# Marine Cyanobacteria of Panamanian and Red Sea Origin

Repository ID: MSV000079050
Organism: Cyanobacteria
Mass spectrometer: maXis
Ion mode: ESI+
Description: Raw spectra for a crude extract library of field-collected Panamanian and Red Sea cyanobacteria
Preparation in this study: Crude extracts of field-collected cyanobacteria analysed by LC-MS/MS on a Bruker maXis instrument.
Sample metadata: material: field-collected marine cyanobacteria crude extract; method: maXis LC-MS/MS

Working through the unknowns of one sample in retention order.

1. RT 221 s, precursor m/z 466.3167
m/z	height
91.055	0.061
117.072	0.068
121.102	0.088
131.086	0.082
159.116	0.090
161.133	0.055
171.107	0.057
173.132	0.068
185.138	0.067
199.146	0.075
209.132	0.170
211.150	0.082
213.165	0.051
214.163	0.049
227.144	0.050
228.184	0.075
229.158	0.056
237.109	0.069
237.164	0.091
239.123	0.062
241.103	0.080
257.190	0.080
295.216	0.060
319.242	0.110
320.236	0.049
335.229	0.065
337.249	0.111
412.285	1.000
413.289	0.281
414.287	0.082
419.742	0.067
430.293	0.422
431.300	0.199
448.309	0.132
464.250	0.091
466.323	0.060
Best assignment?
[M+H]+ of C26H43NO6, probably glycocholic acid, CC(CCC(=O)NCC(=O)O)C1CCC2C3C(O)CC4CC(O)CCC4(C)C3CC(O)C12C. Class: Steroids and steroid derivatives. (p = 0.85).
Chance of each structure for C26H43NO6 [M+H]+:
- glycocholic acid, CC(CCC(=O)NCC(=O)O)C1CCC2C3C(O)CC4CC(O)CCC4(C)C3CC(O)C12C 0.85
- not listed 0.15

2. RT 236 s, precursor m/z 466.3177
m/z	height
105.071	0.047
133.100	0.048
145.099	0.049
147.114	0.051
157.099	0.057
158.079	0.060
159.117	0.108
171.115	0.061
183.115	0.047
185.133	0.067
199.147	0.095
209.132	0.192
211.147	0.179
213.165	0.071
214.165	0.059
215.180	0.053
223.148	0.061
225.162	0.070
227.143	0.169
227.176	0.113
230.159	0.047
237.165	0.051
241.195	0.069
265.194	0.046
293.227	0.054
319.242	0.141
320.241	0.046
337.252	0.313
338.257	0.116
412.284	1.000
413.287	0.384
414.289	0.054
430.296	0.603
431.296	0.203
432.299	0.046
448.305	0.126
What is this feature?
[M+H]+ of C26H43NO6, probably glycocholic acid, CC(CCC(=O)NCC(=O)O)C1CCC2C3C(O)CC4CC(O)CCC4(C)C3CC(O)C12C. (p = 0.90).
Chance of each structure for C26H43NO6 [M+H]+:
- glycocholic acid, CC(CCC(=O)NCC(=O)O)C1CCC2C3C(O)CC4CC(O)CCC4(C)C3CC(O)C12C 0.90
- not listed 0.10

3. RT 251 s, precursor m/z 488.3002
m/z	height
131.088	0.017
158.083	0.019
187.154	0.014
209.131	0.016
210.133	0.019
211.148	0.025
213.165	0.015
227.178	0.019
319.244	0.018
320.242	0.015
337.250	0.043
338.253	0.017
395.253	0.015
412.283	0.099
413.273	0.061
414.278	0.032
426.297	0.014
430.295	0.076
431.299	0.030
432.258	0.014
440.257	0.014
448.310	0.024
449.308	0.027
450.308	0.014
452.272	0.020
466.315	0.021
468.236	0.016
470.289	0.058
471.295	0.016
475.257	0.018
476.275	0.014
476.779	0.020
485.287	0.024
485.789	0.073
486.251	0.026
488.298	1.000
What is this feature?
Likely glycocholic acid, CC(CCC(=O)NCC(=O)O)C1CCC2C3C(O)CC4CC(O)CCC4(C)C3CC(O)C12C or a close isomer (C26H43NO6, [M+Na]+). (p = 0.90).
Chance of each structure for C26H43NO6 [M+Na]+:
- glycocholic acid, CC(CCC(=O)NCC(=O)O)C1CCC2C3C(O)CC4CC(O)CCC4(C)C3CC(O)C12C 0.27
- CC(CCC(=O)NCC(=O)O)C1CCC2C3(O)CCC4CC(O)CCC4(C)C3CC(O)C12C 0.07
- not listed 0.66

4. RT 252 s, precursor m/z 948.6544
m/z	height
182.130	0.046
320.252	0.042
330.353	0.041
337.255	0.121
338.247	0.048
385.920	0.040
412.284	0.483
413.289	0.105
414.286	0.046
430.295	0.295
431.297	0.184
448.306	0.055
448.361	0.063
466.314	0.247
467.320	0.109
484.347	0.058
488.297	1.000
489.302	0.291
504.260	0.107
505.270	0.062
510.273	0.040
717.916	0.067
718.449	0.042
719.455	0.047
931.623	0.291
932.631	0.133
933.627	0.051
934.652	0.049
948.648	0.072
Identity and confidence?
Tentatively glycocholic acid, CC(CCC(=O)NCC(=O)O)C1CCC2C3C(O)CC4CC(O)CCC4(C)C3CC(O)C12C or a related isomer (C26H43NO6, [2M+NH4]+). This ion alone may not settle the call. (p = 0.63)

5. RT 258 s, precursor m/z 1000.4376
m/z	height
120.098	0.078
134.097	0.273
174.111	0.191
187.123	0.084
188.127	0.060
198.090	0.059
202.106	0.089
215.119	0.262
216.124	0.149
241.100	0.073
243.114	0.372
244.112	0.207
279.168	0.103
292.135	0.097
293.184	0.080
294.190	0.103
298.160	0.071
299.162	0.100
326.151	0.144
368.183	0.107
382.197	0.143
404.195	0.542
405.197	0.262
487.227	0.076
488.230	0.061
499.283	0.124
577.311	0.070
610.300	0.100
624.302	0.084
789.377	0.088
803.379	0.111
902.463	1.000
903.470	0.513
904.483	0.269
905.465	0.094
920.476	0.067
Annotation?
Ion C47H66N7O15S+, likely [M+H]+ of C47H65N7O15S; structure open. (p = 0.74)

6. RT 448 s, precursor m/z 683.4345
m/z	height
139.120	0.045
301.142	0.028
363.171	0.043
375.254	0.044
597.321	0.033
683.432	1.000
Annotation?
Ion formula probably C35H64NaO11+. This ion alone may not settle the call. (p = 0.65)

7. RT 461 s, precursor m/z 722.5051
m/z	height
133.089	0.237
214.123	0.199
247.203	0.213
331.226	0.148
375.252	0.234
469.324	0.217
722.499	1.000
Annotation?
Ion formula probably C37H72NO12+. (p = 0.54)

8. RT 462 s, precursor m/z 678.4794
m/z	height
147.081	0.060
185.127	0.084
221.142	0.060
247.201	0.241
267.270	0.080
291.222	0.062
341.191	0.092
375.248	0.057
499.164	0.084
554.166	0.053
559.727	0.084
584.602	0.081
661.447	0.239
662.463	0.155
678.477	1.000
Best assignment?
Ion formula probably C35H68NO11+. This scan alone may not settle the call. (p = 0.72)

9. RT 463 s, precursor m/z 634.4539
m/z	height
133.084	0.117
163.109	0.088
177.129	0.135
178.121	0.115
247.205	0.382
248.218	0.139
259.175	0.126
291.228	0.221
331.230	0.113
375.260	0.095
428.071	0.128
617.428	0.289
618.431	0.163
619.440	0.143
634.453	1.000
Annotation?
Ion formula probably C33H64NO10+. (p = 0.57)

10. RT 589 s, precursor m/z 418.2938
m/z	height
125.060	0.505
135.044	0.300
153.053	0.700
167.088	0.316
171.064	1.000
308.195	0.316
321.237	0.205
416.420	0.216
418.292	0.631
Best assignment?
Ion formula probably C25H40NO4+. (p = 0.65)

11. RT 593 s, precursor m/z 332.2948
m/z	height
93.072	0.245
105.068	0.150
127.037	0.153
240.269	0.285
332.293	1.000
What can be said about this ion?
Ion formula probably C22H38NO+. This scan alone may not settle the call.

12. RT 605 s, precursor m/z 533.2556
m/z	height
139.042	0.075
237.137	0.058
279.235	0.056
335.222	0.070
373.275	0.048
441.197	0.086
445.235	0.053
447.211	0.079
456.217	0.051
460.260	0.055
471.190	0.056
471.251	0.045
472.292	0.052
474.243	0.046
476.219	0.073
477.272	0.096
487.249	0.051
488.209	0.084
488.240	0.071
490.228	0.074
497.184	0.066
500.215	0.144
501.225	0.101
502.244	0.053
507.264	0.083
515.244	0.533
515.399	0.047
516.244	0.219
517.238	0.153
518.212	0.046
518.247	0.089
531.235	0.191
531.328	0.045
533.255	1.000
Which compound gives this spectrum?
Reads as siloxane background ion. This scan alone may not settle the call. (p = 0.93)

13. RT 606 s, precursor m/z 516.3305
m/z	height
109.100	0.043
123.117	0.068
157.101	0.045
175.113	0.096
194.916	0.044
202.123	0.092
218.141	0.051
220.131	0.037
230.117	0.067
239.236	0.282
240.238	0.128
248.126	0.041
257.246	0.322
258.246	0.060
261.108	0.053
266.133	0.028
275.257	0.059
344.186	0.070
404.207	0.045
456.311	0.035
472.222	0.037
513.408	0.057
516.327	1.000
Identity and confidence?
Ion C28H47NNaO6+, likely [M+Na]+ of C28H47NO6; structure open. This scan alone may not settle the call. (p = 0.79)

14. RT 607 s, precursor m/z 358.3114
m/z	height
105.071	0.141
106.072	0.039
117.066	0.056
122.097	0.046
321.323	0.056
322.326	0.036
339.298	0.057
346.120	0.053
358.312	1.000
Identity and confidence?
Ion formula probably C24H40NO+.

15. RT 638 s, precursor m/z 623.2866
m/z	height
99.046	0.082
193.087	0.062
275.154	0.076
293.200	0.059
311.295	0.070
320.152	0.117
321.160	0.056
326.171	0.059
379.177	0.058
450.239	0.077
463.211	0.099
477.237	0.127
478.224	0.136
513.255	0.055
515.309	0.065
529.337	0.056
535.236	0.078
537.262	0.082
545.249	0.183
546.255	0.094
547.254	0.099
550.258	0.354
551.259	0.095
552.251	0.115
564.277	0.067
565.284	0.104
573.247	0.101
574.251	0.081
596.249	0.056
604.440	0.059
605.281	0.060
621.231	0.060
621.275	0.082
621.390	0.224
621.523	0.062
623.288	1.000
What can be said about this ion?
Ion C36H39N4O6+, likely [M+H]+ of C36H38N4O6; structure open. This scan alone may not settle the call. (p = 0.86)

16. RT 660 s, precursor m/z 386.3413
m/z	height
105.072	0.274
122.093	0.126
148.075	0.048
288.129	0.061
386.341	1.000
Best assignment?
The ion is C26H44NO+.
